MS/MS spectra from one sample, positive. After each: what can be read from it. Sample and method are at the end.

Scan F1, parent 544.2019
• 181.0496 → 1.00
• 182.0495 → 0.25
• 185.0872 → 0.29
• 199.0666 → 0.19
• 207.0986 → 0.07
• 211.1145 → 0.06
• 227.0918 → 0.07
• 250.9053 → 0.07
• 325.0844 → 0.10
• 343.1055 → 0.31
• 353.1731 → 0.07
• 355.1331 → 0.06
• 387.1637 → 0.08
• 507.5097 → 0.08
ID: Likely formula C24H30O13 ([M+NH4]+, ion C24H34NO13+). Retention 194 s.

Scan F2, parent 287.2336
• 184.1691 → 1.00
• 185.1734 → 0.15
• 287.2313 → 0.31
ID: [M+H]+ of C15H30N2O3, probably carboxymethyl-dimethyl-[3-(octanoylamino)propyl]azanium, CCCCCCCC(=O)NCCC[N+](C)(C)CC(=O)[O-]. Confidence 0.81. Retention 195 s.
Candidates for C15H30N2O3 [M+H]+, with the chance of each: carboxymethyl-dimethyl-[3-(octanoylamino)propyl]azanium, CCCCCCCC(=O)NCCC[N+](C)(C)CC(=O)[O-] 81% | other 19%
Fragment ions: 184.1691: C11H22NO+ (C4H9NO2 lost) | 287.2313: C15H31N2O3+ (precursor)

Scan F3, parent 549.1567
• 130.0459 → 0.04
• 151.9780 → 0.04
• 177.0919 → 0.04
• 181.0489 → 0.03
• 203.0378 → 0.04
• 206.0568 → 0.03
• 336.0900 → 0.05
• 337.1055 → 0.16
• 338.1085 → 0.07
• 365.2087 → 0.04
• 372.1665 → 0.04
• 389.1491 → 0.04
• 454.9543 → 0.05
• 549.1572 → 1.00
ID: Ion formula probably C24H30NaO13+. Confidence 0.58. Retention 195 s.
Fragment ions: 177.0919: C11H13O2+ | 181.0489: C9H9O4+ | 203.0378: C4H11O9+ | 337.1055: C18H18NaO5+ | 549.1572: C24H30NaO13+ (precursor)

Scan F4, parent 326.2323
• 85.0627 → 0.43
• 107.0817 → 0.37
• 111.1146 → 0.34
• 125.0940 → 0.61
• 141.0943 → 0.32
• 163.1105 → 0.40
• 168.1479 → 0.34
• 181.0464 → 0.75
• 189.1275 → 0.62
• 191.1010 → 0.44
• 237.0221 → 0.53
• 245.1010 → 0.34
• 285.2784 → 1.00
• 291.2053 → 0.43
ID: Ion formula probably C18H32NO4+. Much of the strong signal is not assigned to this ion. Retention 197 s.

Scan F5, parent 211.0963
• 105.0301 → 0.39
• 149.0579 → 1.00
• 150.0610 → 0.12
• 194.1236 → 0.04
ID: Ion formula C11H15O4+; adduct and structure open. This scan alone may not settle the call. Much of the strong signal is not assigned to this ion. Retention 198 s.

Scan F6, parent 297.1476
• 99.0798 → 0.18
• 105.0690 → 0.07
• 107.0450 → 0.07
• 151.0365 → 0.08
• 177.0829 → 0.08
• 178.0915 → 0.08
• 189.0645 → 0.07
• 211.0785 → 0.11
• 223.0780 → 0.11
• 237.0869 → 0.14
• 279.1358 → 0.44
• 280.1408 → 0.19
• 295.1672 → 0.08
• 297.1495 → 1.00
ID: Ion formula probably C19H21O3+. Retention 198 s.

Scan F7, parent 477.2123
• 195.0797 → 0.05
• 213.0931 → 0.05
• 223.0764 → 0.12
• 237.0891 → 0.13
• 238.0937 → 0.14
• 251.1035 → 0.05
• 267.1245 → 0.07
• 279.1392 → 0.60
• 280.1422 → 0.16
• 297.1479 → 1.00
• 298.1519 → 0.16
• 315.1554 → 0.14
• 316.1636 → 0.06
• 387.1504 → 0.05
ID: Likely formula C25H32O9 ([M+H]+, ion C25H33O9+). This scan alone may not settle the call. Confidence 0.92. Retention 198 s.
Fragment ions: 195.0797: C14H11O+ | 223.0764: C15H11O2+ | 237.0891: C16H13O2+ | 267.1245: C14H19O5+ | 279.1392: C19H19O2+ (C6H14O7 lost) | 297.1479: C19H21O3+ (C6H12O6 lost)

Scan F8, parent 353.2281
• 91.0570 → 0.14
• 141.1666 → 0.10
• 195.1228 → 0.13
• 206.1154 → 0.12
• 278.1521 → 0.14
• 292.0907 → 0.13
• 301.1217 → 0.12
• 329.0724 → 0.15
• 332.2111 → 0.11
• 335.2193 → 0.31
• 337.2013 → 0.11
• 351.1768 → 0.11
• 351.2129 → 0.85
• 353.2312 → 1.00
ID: Tentative formulas, best first: C15H33N2O7+, score 0.34. Neutral losses: H2O to 335.2193. Retention 200 s.

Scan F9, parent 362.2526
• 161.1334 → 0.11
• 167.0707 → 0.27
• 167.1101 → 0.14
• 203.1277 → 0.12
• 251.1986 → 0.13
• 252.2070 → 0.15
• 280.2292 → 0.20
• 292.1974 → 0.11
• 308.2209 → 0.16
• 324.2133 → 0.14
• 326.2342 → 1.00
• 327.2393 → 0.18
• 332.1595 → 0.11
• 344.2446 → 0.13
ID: Ion formula probably C18H36NO6+. Confidence 0.63. Retention 200 s.
Candidates for C18H35NO6 [M+H]+, with the chance of each: Broussonetine F, O=C(CCCCO)CCCCCCCC(O)C1NC(CO)C(O)C1O 10% | Broussonetine E, O=C(CCCO)CCCCCCCCC(O)C1NC(CO)C(O)C1O 6% | other 84%
Fragment ions: 161.1334: C12H17+ | 167.0707: C9H11O3+ (C9H25NO3 lost) | 203.1277: C10H19O4+ (C8H17NO2 lost) | 251.1986: C16H27O2+ (C2H9NO4 lost) | 308.2209: C18H30NO3+ (3 H2O lost) | 326.2342: C18H32NO4+ (2 H2O lost) | 344.2446: C18H34NO5+ (H2O lost)

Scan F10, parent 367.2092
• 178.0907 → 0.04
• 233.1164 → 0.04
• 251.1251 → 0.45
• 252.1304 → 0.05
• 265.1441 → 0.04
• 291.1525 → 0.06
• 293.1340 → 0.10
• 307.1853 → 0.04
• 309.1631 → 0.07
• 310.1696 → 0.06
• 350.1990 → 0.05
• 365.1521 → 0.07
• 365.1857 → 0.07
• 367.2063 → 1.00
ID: Ion formula probably C18H32NaO6+. This scan alone may not settle the call. Confidence 0.78. Retention 203 s.
Fragment ions: 233.1164: C12H18NaO3+ (C6H14O3 lost) | 251.1251: C12H20NaO4+ (C6H12O2 lost) | 265.1441: C15H21O4+ (C3H11NaO2 lost) | 293.1340: C14H22NaO5+ (C4H10O lost) | 307.1853: C16H28NaO4+ (C2H4O2 lost) | 367.2063: C18H32NaO6+ (precursor)

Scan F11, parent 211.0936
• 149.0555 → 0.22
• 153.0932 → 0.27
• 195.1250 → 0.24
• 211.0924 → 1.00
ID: Ion formula probably C9H16NaO4+. This scan alone may not settle the call. Retention 205 s.

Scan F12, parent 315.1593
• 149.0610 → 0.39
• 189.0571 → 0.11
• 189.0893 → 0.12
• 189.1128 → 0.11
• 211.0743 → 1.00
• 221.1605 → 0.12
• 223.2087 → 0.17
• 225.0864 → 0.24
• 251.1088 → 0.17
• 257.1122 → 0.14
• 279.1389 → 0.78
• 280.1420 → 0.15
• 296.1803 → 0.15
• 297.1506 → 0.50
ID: Likely formula C19H22O4 ([M+H]+, ion C19H23O4+). Retention 206 s.

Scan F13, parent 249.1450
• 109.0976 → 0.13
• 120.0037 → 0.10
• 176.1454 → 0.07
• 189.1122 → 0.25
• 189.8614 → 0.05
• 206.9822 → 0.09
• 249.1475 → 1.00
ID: Ion formula probably C13H22NaO3+. This scan alone may not settle the call. Retention 207 s.

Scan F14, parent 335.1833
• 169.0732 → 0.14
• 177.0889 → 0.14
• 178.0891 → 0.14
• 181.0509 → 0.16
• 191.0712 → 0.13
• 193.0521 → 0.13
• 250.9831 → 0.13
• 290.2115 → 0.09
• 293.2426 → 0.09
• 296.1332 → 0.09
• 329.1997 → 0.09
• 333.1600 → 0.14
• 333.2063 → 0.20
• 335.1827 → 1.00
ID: Ion formula probably C19H27O5+. This scan alone may not settle the call. Retention 207 s.

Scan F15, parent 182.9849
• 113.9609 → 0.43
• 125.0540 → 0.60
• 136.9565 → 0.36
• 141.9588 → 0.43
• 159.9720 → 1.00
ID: Reads as inorganic or metal-containing ion. This scan alone may not settle the call. Confidence 0.77. Retention 209 s.

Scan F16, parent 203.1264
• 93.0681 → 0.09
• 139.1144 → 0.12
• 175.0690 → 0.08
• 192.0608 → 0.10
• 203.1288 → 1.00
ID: Ion formula probably C10H19O4+. Retention 210 s.

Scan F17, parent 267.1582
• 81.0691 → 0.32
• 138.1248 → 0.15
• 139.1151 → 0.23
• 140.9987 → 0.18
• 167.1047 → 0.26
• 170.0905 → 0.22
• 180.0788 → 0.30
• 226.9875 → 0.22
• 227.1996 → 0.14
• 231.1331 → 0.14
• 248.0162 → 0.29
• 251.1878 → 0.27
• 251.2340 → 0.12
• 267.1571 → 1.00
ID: Ion formula probably C15H23O4+. This scan alone may not settle the call. Retention 211 s.

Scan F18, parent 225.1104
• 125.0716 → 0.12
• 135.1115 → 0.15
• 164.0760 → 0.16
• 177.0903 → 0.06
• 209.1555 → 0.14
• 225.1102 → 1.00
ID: Ion formula probably C10H18NaO4+. This scan alone may not settle the call. Retention 212 s.

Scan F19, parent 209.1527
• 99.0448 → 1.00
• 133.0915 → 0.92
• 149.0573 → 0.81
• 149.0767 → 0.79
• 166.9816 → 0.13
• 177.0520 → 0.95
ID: Ion formula probably C13H21O2+. This scan alone may not settle the call. Retention 213 s.

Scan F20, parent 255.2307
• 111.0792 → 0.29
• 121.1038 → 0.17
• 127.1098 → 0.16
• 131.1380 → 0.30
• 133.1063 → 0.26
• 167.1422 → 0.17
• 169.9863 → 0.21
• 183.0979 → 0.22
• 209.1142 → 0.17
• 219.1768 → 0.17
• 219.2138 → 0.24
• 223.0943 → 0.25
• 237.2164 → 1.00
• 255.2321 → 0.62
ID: Likely formula C16H30O2 ([M+H]+, ion C16H31O2+). Retention 213 s.

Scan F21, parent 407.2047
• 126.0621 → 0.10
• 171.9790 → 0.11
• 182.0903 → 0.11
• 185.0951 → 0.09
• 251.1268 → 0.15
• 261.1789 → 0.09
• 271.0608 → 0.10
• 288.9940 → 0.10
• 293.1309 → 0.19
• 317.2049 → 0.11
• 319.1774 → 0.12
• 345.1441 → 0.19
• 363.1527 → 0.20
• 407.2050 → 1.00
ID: Ion formula probably C22H31O7+. This scan alone may not settle the call. Retention 218 s.

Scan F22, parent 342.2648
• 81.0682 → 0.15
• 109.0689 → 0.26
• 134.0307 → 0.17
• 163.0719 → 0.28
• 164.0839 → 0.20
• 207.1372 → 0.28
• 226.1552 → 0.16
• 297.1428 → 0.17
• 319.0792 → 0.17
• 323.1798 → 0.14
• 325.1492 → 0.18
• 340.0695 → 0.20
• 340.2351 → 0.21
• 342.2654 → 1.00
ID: Ion formula probably C19H36NO4+. This spectrum alone may not be enough to confirm it. Much of the strong signal is not assigned to this ion. Retention 219 s.

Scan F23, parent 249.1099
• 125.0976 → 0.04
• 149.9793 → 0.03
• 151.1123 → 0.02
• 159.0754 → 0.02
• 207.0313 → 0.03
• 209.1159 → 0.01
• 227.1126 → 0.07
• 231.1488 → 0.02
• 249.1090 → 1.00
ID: Ion formula probably C12H18NaO4+. This scan alone may not settle the call. Retention 220 s.

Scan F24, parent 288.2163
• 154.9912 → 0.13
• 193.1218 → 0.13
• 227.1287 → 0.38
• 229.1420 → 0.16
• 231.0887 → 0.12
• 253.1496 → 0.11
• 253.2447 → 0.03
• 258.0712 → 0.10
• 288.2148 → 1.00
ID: Ion formula probably C15H30NO4+. This scan alone may not settle the call. Retention 221 s.

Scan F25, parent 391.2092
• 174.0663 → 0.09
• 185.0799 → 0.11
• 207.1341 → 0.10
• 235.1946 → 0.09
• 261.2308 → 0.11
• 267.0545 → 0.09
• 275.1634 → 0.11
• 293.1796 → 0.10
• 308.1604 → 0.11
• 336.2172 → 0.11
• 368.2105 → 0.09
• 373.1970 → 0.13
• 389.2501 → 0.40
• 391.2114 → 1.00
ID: Ion formula probably C20H32NaO6+. Retention 221 s.

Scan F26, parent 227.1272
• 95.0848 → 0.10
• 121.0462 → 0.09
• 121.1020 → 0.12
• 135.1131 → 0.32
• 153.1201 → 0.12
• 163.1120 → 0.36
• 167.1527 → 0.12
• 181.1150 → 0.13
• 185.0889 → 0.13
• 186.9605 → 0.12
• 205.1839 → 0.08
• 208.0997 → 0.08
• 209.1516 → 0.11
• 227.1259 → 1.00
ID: Likely formula C12H18O4 ([M+H]+, ion C12H19O4+). Retention 222 s.

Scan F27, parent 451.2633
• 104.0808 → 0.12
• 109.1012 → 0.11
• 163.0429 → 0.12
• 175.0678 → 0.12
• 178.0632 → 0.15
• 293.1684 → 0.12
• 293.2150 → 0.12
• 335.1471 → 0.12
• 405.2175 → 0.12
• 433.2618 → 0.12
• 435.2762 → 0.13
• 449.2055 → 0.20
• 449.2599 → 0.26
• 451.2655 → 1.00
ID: Low-mass fragments fit 109.1012 C8H13+, 104.0808 C3H10N3O+. Retention 222 s.

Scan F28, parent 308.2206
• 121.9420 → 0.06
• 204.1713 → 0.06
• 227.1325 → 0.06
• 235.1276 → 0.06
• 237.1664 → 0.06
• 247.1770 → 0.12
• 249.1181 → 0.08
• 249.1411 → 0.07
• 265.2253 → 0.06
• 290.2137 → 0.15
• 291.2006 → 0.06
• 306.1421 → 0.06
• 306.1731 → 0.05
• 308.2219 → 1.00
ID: Ion formula probably C18H30NO3+. Retention 223 s.

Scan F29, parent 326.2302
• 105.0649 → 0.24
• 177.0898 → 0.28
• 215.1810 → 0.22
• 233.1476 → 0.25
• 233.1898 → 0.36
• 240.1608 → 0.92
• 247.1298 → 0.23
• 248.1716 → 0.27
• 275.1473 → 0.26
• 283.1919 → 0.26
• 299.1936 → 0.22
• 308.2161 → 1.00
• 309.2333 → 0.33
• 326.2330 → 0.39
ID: Ion formula probably C18H32NO4+. This scan alone may not settle the call. Retention 224 s.

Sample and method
Sample origin: Homo sapiens
MS platform: maXis
Preparation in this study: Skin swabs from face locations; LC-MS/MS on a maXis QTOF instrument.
Sample: material: facial skin swab; time: day 14, 88 hours after use; treatment: Colgate facial cleanser
Study: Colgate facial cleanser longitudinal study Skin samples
Keywords: Facial cleanser, skin, temporal
